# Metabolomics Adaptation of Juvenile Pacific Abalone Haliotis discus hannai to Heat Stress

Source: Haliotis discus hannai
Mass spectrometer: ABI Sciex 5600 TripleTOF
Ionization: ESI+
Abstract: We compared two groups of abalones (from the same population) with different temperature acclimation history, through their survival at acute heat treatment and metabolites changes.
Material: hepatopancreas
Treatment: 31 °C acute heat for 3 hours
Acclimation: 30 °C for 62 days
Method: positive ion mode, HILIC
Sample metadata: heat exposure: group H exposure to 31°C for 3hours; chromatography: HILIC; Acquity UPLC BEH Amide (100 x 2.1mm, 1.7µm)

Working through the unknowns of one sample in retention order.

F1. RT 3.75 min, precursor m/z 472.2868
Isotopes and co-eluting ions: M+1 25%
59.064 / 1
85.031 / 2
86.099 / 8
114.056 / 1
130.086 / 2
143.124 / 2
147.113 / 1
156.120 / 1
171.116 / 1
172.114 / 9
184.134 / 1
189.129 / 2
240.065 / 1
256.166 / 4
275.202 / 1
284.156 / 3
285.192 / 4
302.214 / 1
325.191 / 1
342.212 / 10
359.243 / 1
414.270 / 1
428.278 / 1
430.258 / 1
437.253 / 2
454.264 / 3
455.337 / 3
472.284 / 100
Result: Losses from the precursor: H2O + NH3 to 437.253. By mass alone: 172.114 C12H14N+, 147.113 C6H15N2O2+, 86.099 C5H12N+. Often a marker: 86.099 (leucine or isoleucine immonium); isomers are possible. No confident formula. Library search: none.

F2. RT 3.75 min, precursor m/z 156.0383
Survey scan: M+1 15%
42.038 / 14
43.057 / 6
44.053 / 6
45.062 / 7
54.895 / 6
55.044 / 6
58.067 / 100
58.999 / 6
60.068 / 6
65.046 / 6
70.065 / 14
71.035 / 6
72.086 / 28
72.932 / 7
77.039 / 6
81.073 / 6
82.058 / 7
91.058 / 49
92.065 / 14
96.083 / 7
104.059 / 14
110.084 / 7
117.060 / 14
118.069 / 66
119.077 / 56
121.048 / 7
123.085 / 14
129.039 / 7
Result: No confident formula. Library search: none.

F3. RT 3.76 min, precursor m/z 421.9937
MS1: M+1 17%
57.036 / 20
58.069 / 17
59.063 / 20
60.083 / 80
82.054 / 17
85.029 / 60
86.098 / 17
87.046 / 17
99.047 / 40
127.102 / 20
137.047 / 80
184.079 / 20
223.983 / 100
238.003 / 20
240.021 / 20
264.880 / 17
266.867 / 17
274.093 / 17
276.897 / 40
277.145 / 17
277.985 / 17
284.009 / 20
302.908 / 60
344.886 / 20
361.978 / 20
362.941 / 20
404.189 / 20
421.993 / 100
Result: Losses from the precursor: C2H4O2 to 361.978. By mass alone: 86.098 C5H12N+. Often a marker: 86.098 (leucine or isoleucine immonium); isomers are possible. No confident formula. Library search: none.

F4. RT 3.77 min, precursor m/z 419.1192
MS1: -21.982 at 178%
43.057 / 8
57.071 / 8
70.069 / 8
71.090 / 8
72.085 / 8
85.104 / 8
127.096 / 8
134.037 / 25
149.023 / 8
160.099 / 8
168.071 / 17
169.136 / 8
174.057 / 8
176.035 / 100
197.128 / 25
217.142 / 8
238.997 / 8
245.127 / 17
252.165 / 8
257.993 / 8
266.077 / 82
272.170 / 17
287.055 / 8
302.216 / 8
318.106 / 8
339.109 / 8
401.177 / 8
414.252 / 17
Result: By mass alone: 169.136 C9H17N2O+, 57.071 C4H9+. No confident formula. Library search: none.

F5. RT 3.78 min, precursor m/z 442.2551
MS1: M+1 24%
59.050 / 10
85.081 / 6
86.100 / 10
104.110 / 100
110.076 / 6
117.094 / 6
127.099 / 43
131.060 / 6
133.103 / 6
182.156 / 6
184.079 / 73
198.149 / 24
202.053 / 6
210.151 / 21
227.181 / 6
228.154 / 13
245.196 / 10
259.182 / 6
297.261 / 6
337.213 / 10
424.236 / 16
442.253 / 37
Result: By mass alone: 133.103 C10H13+, 59.050 C3H7O+. No confident formula. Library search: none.

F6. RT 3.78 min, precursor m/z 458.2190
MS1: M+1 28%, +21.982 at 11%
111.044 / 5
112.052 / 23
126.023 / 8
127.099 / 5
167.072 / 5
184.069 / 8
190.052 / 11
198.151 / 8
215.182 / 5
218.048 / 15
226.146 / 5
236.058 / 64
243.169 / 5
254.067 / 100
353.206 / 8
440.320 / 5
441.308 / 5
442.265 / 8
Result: Tentative formulas, best first: C22H36NO7S+, score 0.13. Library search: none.

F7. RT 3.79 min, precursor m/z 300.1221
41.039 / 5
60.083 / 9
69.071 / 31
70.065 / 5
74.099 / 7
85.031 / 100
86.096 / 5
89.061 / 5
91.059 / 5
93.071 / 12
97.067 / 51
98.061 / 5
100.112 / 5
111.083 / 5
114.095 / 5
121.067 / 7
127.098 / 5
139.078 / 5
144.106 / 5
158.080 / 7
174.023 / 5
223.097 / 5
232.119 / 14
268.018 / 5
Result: By mass alone: 93.071 C7H9+, 69.071 C5H9+. No confident formula. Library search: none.

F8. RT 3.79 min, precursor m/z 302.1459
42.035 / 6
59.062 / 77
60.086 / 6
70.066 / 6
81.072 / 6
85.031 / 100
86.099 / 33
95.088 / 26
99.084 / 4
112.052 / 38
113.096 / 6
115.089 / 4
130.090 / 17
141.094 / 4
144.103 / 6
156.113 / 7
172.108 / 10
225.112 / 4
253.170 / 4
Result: By mass alone: 86.099 C5H12N+, 81.072 C6H9+, 70.066 C4H8N+, 59.062 C2H7N2+, 42.035 C2H4N+. Often a marker: 86.099 (leucine or isoleucine immonium); isomers are possible. No confident formula. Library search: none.

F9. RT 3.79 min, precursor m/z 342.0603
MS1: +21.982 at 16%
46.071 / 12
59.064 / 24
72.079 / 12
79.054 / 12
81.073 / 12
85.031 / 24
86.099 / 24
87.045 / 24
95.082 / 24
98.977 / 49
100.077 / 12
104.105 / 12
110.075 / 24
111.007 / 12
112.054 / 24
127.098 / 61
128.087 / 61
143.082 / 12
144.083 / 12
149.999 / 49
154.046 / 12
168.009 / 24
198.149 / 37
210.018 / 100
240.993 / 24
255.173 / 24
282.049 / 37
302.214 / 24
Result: By mass alone: 144.083 C10H10N+, 87.045 C4H7O2+, 86.099 C5H12N+. Often a marker: 86.099 (leucine or isoleucine immonium); isomers are possible. No confident formula. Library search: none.

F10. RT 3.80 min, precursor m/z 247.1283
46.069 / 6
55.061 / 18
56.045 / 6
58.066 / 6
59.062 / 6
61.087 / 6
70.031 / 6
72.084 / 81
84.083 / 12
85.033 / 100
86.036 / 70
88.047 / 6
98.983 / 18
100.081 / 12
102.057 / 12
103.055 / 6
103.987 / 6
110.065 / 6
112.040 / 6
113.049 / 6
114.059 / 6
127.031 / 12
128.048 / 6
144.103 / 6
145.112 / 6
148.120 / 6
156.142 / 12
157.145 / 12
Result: By mass alone: 84.083 C5H10N+, 59.062 C2H7N2+, 58.066 C3H8N+. No confident formula. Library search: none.

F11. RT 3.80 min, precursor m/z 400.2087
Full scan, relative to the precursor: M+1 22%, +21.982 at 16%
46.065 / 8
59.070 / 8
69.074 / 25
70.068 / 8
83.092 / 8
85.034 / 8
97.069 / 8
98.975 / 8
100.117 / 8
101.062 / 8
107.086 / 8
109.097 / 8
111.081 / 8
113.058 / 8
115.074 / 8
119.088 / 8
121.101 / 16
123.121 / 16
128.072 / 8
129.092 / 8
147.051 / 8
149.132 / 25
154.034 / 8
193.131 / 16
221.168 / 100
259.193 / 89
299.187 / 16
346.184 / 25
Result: Losses from the precursor: C2H8NO4P to 259.193. By mass alone: 107.086 C8H11+, 101.062 C5H9O2+, 46.065 C2H8N+. No confident formula. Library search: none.

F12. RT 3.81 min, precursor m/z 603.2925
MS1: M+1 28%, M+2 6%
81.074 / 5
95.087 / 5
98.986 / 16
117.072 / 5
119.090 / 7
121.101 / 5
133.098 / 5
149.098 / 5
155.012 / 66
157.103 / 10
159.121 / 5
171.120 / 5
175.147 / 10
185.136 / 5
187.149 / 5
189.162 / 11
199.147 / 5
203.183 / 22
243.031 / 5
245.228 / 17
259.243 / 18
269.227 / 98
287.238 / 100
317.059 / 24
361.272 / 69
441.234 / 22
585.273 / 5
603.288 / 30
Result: Ion formula probably C29H48O11P+. Confidence 0.73.
Peaks:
- 287.238 C20H31O+
- 269.227 C20H29+
- 259.243 C19H31+
- 245.228 C18H29+
- 187.149 C14H19+
- 171.120 C13H15+
- 157.103 C12H13+
- 155.012 C3H8O5P+
- 149.098 C10H13O+
- 121.101 C9H13+
- 117.072 C9H9+
- 98.986 H4O4P+
- 95.087 C7H11+

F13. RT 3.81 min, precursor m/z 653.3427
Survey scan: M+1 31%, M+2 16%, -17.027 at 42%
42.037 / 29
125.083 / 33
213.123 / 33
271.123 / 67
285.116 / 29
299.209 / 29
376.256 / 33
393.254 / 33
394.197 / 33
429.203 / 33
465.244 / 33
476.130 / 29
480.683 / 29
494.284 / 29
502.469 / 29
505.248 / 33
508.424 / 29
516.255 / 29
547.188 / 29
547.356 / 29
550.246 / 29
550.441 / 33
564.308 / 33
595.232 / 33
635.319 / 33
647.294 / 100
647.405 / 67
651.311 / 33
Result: Ion formula probably C29H54N2O12P+. This ion alone may not settle the call.

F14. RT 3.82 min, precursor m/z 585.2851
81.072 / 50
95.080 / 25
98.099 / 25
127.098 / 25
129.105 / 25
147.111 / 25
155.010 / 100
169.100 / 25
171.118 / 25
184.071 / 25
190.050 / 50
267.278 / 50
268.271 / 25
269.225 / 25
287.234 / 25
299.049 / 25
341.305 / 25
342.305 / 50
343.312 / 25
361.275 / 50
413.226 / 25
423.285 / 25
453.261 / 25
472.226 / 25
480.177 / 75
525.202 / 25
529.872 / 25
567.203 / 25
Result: By mass alone: 129.105 C6H13N2O+, 98.099 C6H12N+, 81.072 C6H9+. No confident formula. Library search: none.

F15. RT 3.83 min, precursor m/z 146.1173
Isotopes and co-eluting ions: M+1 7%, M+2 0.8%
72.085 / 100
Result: Ion formula probably C7H16NO2+. Much of the strong signal is not assigned to this ion.
